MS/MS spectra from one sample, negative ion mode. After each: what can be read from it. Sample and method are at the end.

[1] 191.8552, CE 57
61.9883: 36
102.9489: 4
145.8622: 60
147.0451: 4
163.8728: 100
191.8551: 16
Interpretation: Reads as inorganic or metal-containing ion. Confidence 0.80. Elutes at 6.3 min.

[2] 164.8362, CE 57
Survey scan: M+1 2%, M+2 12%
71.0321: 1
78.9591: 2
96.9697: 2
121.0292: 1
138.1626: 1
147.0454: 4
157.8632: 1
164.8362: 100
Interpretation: Reads as inorganic or metal-containing ion. Confidence 0.80. Elutes at 6.3 min.

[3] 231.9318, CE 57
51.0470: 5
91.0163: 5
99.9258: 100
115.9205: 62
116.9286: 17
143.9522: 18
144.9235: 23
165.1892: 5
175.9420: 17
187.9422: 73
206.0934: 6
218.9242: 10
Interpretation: Reads as inorganic or metal-containing ion. Confidence 0.80. Elutes at 6.3 min.

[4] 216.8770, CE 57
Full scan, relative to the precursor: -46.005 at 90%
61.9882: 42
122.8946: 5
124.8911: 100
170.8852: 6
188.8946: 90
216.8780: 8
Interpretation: Reads as inorganic or metal-containing ion. Confidence 0.80. Elutes at 6.4 min.

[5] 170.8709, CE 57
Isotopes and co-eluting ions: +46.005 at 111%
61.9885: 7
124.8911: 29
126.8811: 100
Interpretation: Reads as inorganic or metal-containing ion. Confidence 0.80. Elutes at 6.4 min.

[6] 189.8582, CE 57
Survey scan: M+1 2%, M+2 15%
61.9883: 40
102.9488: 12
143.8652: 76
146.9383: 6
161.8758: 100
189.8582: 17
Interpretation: Reads as inorganic or metal-containing ion. Confidence 0.80. Elutes at 6.4 min.

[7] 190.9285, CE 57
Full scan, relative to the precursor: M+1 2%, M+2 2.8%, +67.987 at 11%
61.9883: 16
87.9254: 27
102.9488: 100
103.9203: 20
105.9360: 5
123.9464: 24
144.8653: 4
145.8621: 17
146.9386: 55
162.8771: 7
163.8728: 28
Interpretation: Reads as inorganic or metal-containing ion. Confidence 0.80. Elutes at 6.4 min.

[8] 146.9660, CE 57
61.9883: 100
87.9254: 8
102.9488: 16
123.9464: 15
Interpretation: Reads as inorganic or metal-containing ion. This scan alone may not settle the call. Confidence 0.78. Elutes at 6.4 min.

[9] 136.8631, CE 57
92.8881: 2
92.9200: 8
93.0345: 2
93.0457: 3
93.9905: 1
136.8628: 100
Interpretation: Reads as inorganic or metal-containing ion. This scan alone may not settle the call. Confidence 0.78. Elutes at 6.4 min.

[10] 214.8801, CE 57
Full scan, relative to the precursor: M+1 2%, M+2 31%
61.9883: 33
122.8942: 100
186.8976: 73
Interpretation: Reads as inorganic or metal-containing ion. Confidence 0.80. Elutes at 6.4 min.

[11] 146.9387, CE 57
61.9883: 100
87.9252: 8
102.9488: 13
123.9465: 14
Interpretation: Reads as inorganic or metal-containing ion. Confidence 0.80. The spectrum may be mixed. Elutes at 6.4 min.

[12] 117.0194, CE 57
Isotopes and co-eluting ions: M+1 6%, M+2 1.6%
73.0295: 100 <C3H5O2->
99.0088: 10 <C4H3O3->
99.9258: 46
117.0194: 17 <precursor>
Interpretation: Likely Succinic acid, O=C(O)CCC(=O)O (C4H6O4, [M-H]-). Confidence 0.75. Elutes at 6.4 min.
Ranked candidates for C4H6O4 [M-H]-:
  75% Succinic acid, O=C(O)CCC(=O)O
  25% other

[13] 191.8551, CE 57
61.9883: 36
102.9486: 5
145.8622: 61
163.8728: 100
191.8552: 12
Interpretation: Reads as inorganic or metal-containing ion. Confidence 0.80. Elutes at 6.4 min.

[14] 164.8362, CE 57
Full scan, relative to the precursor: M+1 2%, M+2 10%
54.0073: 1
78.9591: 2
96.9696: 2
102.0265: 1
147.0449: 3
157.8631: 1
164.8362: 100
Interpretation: Reads as inorganic or metal-containing ion. Confidence 0.80. Elutes at 6.4 min.

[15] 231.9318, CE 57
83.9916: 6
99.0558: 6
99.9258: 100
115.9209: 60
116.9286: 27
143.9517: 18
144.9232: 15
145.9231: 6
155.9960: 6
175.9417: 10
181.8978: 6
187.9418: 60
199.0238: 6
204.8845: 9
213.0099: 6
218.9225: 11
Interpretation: Reads as inorganic or metal-containing ion. Confidence 0.80. Elutes at 6.4 min.

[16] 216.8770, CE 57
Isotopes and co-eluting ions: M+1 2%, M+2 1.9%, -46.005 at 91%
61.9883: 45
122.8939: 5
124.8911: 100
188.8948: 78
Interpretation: Reads as inorganic or metal-containing ion. Confidence 0.80. Elutes at 6.4 min.

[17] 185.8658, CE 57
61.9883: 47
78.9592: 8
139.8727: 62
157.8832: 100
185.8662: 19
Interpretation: Reads as inorganic or metal-containing ion. This scan alone may not settle the call. Confidence 0.78. Elutes at 6.4 min.

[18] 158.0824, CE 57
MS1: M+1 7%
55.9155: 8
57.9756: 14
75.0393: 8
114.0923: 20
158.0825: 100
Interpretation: C7H12NO3-; most likely C7H13NO3 as [M-H]-. No structure assigned. Elutes at 6.5 min.

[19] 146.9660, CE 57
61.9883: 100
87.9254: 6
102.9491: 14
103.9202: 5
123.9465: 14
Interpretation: Reads as inorganic or metal-containing ion. This scan alone may not settle the call. Confidence 0.78. Elutes at 6.5 min.

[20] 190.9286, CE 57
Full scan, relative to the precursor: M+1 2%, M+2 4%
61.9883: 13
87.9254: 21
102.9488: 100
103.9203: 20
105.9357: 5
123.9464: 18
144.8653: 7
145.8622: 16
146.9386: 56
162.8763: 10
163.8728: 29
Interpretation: Reads as inorganic or metal-containing ion. Confidence 0.80. Elutes at 6.5 min.

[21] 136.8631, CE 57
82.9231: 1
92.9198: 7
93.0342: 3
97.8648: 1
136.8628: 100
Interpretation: Reads as inorganic or metal-containing ion. Confidence 0.80. Elutes at 6.5 min.

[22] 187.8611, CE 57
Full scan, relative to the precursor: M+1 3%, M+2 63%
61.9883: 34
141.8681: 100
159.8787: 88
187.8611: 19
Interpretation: Reads as inorganic or metal-containing ion. Confidence 0.80. Elutes at 6.5 min.

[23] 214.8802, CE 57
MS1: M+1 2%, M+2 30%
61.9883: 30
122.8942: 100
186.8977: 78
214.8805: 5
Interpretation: Reads as inorganic or metal-containing ion. Confidence 0.80. Elutes at 6.5 min.

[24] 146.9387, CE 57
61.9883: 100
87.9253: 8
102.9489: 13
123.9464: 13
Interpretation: Reads as inorganic or metal-containing ion. Confidence 0.80. The spectrum may be mixed. Elutes at 6.5 min.

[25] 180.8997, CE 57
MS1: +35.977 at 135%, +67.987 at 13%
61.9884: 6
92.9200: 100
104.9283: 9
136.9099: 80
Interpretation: Reads as inorganic or metal-containing ion. Confidence 0.80. Elutes at 6.5 min.

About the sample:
Study organism: Eggerthella lenta
Instrument: Thermo Q Exactive HF hybrid Orbitrap
Sample: time point: TP4; arg group: R; material: Bacterial culture supernatant
Data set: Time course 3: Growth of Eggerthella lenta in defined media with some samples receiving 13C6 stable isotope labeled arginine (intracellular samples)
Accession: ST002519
